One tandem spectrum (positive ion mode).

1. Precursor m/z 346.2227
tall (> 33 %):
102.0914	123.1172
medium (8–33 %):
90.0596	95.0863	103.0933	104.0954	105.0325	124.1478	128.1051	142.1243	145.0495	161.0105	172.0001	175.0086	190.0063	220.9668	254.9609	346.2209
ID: By mass alone: 142.1243 C8H16NO+, 123.1172 C9H15+, 95.0863 C7H11+. Ranked ion formulas (unconfirmed): C17H32NO6+ (score 0.36, explains 52%). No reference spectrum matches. Observed at 82 s.

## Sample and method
Sample origin: Homo sapiens
Acquired on: maXis
This injection: material: breast milk; method: RPLC positive mode, maXis impact HD
Data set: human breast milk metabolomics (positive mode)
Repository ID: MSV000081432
